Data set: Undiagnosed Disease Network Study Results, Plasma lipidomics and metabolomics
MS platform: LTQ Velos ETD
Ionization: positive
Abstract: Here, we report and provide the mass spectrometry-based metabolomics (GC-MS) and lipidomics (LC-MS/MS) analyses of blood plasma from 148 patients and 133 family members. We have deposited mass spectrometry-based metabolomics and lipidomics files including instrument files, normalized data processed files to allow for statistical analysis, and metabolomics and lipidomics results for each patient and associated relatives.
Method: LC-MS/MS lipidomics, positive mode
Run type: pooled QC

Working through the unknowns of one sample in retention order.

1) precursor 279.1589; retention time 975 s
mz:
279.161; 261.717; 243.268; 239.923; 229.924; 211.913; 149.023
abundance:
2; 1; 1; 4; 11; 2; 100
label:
C16H23O4+ precursor; -; -; -; -; -; C8H5O3+ (loss of C8H18O)
Annotation: Likely formula C16H22O4 ([M+H]+, ion C16H23O4+). Estimated probability 0.92.
Ranked candidates for C16H22O4 [M+H]+: Dibutyl phthalate, CCCCOC(=O)c1ccccc1C(=O)OCCCC: 30% | Diisobutyl phthalate, CC(C)COC(=O)c1ccccc1C(=O)OCC(C)C: 8% | MEHP, CCCCC(CC)COC(=O)c1ccccc1C(=O)O: 5% | Octyl hydrogen phthalate, CCCCCCCCOC(=O)c1ccccc1C(=O)O: 5% | not listed: 52%

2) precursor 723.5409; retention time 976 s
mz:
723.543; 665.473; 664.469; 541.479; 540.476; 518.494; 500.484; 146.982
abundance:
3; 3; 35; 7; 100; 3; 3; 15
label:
C39H77N2NaO6P+ precursor; -; C36H68NNaO6P+ (loss of C3H9N); -; -; -; -; C2H5NaO4P+
Annotation: A weak lead: SM 34:2;O2, C39H77N2O6P, [M+Na]+. Estimated probability 0.54.

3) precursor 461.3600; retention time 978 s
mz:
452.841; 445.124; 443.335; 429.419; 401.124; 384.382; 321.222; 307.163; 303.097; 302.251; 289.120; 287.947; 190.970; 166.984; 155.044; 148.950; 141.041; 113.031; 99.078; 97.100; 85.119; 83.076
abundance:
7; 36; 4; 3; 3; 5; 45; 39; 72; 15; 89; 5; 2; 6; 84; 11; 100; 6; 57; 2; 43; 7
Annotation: Best ion formula, uncertain: C29H49O4+. This scan alone may not settle the call. Much of the strong signal is not assigned to this ion.

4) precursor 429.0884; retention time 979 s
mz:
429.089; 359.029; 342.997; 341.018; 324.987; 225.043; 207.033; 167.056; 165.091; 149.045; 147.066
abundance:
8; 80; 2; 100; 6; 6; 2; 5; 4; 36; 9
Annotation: Reads as siloxane background ion. Estimated probability 0.95.

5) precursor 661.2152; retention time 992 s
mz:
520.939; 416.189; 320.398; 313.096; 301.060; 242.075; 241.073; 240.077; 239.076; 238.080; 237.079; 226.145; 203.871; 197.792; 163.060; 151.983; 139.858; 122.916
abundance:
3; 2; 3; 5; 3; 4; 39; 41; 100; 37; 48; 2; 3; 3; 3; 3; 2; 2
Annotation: Candidate ion formulas, none certain: C36H34N2NaO9+, score 0.23. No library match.

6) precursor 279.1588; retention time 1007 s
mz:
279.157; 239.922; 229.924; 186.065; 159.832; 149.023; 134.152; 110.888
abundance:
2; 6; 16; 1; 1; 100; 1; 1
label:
C16H23O4+ precursor; -; -; -; -; C8H5O3+ (loss of C8H18O); -; -
Annotation: Likely formula C16H22O4 ([M+H]+, ion C16H23O4+). Estimated probability 0.92.
Ranked candidates for C16H22O4 [M+H]+: Dibutyl phthalate, CCCCOC(=O)c1ccccc1C(=O)OCCCC: 30% | Diisobutyl phthalate, CC(C)COC(=O)c1ccccc1C(=O)OCC(C)C: 8% | MEHP, CCCCC(CC)COC(=O)c1ccccc1C(=O)O: 5% | Octyl hydrogen phthalate, CCCCCCCCOC(=O)c1ccccc1C(=O)O: 5% | not listed: 52%

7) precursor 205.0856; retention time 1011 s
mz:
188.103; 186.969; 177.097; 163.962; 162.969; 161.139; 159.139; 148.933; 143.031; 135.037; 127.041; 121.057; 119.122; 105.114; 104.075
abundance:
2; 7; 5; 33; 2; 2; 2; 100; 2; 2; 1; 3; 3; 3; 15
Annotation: Best ion formula, uncertain: C12H13O3+. This scan alone may not settle the call. Much of the strong signal is not assigned to this ion.

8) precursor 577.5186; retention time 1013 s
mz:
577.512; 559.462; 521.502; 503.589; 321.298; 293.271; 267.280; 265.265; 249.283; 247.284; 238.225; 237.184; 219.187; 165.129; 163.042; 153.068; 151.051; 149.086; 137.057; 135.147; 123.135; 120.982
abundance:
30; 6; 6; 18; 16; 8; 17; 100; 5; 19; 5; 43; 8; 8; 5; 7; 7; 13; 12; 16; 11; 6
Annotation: Ion formula C37H69O4+; adduct and structure open. This scan alone may not settle the call. Much of the strong signal is not assigned to this ion.

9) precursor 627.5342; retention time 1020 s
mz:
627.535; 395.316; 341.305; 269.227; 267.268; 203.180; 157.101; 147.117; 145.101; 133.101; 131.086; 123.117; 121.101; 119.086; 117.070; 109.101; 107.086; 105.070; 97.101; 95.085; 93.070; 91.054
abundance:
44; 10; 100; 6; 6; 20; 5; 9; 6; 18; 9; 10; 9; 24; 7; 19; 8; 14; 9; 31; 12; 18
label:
C41H71O4+ precursor; C24H43O4+; C21H41O3+; C20H29+; C18H35O+; C15H23+; C12H13+; C11H15+; C11H13+; C10H13+; C10H11+; C9H15+; C9H13+; C9H11+; C9H9+; C8H13+; C8H11+; C8H9+; C7H13+; C7H11+; C7H9+; C7H7+
Annotation: Best ion formula, uncertain: C41H71O4+.

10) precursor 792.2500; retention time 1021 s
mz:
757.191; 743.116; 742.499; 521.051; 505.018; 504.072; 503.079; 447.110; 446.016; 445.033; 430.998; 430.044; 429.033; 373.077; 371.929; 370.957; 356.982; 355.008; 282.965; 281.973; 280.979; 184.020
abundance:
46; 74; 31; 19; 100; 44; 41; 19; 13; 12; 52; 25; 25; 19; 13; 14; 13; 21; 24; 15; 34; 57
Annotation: Reads as siloxane background ion. This scan alone may not settle the call. Estimated probability 0.93.

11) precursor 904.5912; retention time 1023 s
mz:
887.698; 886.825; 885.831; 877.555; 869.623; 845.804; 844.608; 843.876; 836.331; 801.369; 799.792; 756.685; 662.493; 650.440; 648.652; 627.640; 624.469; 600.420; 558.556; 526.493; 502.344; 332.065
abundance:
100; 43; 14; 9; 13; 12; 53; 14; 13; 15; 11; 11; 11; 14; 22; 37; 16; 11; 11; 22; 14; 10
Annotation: Best ion formula, uncertain: C47H87NO13P+.

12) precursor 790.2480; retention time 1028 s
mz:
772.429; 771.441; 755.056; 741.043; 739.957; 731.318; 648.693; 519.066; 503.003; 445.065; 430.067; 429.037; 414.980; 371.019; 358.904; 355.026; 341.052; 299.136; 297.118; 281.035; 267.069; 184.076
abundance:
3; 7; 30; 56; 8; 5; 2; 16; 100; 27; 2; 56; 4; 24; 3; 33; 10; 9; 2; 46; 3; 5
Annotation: Reads as siloxane background ion. This scan alone may not settle the call. Estimated probability 0.93.

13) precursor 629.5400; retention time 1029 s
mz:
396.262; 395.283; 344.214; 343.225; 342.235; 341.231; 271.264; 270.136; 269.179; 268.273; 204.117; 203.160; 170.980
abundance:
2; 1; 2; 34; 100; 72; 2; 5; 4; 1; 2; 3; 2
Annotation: Best ion formula, uncertain: C41H71O4+. The selected precursor is its M+2 isotope peak.

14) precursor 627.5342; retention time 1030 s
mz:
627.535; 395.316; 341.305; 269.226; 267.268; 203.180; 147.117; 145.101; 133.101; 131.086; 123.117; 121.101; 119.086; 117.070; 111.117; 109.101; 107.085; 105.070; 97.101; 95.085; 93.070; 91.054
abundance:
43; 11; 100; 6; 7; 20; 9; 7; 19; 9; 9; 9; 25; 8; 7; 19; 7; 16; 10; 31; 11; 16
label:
C41H71O4+ precursor; C24H43O4+; C21H41O3+; C20H29+; C18H35O+; C15H23+; C11H15+; C11H13+; C10H13+; C10H11+; C9H15+; C9H13+; C9H11+; C9H9+; C8H15+; C8H13+; C8H11+; C8H9+; C7H13+; C7H11+; C7H9+; C7H7+
Annotation: Best ion formula, uncertain: C41H71O4+.

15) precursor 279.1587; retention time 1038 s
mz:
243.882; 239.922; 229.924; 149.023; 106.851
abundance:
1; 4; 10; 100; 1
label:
-; -; -; C8H5O3+ (loss of C8H18O); -
Annotation: Likely formula C16H22O4 ([M+H]+, ion C16H23O4+). Estimated probability 0.92.
Ranked candidates for C16H22O4 [M+H]+: Dibutyl phthalate, CCCCOC(=O)c1ccccc1C(=O)OCCCC: 30% | Diisobutyl phthalate, CC(C)COC(=O)c1ccccc1C(=O)OCC(C)C: 8% | MEHP, CCCCC(CC)COC(=O)c1ccccc1C(=O)O: 5% | Octyl hydrogen phthalate, CCCCCCCCOC(=O)c1ccccc1C(=O)O: 5% | not listed: 52%

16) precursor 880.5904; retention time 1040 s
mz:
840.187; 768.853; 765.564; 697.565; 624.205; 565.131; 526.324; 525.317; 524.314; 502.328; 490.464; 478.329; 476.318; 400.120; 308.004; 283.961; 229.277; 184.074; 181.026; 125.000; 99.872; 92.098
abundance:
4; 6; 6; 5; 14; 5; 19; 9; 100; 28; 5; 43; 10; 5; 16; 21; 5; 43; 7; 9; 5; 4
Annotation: Best ion formula, uncertain: C45H87NO13P+. This scan alone may not settle the call.

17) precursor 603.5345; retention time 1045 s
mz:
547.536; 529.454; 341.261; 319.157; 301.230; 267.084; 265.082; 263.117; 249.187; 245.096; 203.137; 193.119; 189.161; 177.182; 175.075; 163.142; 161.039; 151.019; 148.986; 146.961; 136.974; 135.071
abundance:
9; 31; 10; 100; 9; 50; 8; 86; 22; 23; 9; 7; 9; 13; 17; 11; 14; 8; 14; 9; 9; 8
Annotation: Ion formula C39H71O4+; adduct and structure open. This scan alone may not settle the call. Much of the strong signal is not assigned to this ion.

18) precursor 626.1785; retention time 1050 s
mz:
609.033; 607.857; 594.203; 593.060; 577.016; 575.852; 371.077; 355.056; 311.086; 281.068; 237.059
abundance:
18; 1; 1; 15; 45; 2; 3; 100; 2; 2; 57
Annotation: Reads as siloxane background ion. This scan alone may not settle the call. Estimated probability 0.93.

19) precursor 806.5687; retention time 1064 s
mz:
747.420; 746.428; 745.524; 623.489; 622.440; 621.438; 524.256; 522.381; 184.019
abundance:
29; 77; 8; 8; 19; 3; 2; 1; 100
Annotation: Best ion formula, uncertain: C46H81NO8P+. This scan alone may not settle the call. Much of the strong signal is not assigned to this ion.

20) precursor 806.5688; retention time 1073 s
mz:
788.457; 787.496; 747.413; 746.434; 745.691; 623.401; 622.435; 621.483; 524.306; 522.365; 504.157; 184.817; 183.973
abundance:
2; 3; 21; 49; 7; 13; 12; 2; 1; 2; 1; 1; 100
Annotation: Best ion formula, uncertain: C46H81NO8P+. This scan alone may not settle the call. Much of the strong signal is not assigned to this ion.

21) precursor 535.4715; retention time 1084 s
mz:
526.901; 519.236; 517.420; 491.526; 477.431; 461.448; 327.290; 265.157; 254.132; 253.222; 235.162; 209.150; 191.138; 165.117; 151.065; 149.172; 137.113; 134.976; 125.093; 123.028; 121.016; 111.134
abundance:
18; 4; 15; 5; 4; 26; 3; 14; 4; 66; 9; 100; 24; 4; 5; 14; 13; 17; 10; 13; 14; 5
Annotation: Ion formula C34H63O4+; adduct and structure open. This scan alone may not settle the call. Much of the strong signal is not assigned to this ion.

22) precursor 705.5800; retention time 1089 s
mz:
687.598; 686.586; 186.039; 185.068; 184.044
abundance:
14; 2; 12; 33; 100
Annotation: Best ion formula, uncertain: C40H82O7P+. This scan alone may not settle the call.
